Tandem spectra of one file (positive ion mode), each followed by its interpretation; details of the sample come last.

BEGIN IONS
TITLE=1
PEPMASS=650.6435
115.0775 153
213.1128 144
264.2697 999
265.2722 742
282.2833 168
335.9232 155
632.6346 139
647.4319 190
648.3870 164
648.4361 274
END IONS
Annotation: Ion C42H84NO3+, likely [M+H]+ of C42H83NO3; structure open. Much of the strong signal is not assigned to this ion. Retention time: 12.6 min.

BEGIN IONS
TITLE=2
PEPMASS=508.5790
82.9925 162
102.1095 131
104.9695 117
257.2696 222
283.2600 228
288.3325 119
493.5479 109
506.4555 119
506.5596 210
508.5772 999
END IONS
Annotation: Tentative composition C35H74N+. A better scan would help confirm this. Much of the strong signal is not assigned to this ion. Retention time: 12.1 min.

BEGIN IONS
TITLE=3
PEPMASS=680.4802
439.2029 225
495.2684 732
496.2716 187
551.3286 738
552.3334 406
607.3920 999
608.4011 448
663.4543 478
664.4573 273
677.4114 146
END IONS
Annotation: [M+NH4]+ of C42H63O4P, probably Tris(2,4-di-tert-butylphenyl)phosphate, CC(C)(C)c1ccc(OP(=O)(Oc2ccc(C(C)(C)C)cc2C(C)(C)C)Oc2ccc(C(C)(C)C)cc2C(C)(C)C)c(C(C)(C)C)c1. Retention time: 12.8 min.
Peak assignments: 439.2029 C26H32O4P+; 495.2684 C30H40O4P+; 551.3286 C34H48O4P+; 607.3920 C38H56O4P+ loss of C4H11N; 663.4543 C42H64O4P+ loss of NH3
Possible structures for C42H63O4P [M+NH4]+ (probability): Tris(2,4-di-tert-butylphenyl)phosphate, CC(C)(C)c1ccc(OP(=O)(Oc2ccc(C(C)(C)C)cc2C(C)(C)C)Oc2ccc(C(C)(C)C)cc2C(C)(C)C)c(C(C)(C)C)c1, p=0.72; other, p=0.28

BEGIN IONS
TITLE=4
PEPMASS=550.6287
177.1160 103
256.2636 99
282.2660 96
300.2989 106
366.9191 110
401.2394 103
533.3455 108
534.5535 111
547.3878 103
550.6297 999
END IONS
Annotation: Tentative composition C38H80N+. Retention time: 12.0 min.

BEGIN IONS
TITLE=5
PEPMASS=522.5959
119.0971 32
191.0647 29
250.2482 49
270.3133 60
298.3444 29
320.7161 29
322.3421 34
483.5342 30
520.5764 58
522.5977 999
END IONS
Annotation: Tentative composition C36H76N+. Retention time: 11.9 min.

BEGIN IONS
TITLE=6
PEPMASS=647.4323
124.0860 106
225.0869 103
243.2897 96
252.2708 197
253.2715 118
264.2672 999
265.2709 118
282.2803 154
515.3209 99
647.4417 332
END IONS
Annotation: Not annotated. Retention time: 12.7 min.

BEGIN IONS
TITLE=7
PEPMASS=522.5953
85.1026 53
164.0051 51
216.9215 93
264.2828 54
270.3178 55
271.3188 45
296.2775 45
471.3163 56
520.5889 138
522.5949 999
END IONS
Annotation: Tentative composition C36H76N+. Retention time: 13.0 min.

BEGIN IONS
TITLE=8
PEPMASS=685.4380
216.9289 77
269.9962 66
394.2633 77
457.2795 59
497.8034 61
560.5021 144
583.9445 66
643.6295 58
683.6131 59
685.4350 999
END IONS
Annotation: Tentative composition C42H63NaO4P+. This ion alone may not settle the call. Retention time: 12.8 min.

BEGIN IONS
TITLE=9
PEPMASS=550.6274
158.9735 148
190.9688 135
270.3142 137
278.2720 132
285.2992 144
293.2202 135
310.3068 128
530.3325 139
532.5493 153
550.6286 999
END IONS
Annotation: Tentative composition C38H80N+. Much of the strong signal is not assigned to this ion. Retention time: 12.6 min.

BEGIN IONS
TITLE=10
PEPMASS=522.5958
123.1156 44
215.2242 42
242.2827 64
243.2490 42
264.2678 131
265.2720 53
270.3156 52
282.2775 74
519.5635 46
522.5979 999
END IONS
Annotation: Tentative composition C36H76N+. A better scan would help confirm this. Retention time: 12.5 min.

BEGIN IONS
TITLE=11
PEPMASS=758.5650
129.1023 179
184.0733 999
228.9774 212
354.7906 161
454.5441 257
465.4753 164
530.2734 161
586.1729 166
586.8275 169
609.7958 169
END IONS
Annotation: Tentative composition C42H81NO8P+. A better scan would help confirm this. Much of the strong signal is not assigned to this ion. Retention time: 13.5 min.

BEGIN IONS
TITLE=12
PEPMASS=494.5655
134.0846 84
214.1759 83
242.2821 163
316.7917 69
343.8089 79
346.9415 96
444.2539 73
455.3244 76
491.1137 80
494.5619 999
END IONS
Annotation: Tentative composition C34H72N+. Retention time: 13.2 min.

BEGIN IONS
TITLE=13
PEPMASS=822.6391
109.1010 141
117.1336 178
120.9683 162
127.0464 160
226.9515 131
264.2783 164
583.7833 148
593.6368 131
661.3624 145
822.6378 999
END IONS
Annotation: Tentative composition C46H89NNaO9+. This ion alone may not settle the call. Retention time: 12.0 min.

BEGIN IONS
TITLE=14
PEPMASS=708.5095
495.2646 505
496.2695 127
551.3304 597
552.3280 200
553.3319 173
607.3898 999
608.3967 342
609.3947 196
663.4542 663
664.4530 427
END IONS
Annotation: Precursor loses C2H7N to 663.4542. Retention time: 12.8 min.

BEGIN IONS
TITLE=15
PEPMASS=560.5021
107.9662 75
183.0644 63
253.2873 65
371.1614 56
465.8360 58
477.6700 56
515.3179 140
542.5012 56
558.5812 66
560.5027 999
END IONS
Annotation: Composition C34H67NNaO3+; not identified further. This ion alone may not settle the call. Retention time: 12.5 min.

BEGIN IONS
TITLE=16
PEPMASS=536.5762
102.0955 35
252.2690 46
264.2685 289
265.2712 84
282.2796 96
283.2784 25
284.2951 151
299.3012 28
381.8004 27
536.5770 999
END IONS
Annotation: Tentative composition C36H74NO+. Retention time: 12.8 min.
Peak assignments: 252.2690 C17H34N+; 264.2685 C18H34N+; 282.2796 C18H36NO+; 284.2951 C18H38NO+; 536.5770 C36H74NO+ precursor

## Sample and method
Species named by the depositors: Homo sapiens
Instrument: maXis
Preparation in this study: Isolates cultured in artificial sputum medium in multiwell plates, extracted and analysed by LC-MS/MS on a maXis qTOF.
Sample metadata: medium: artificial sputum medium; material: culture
Dataset: CF Strains ASM Media
MassIVE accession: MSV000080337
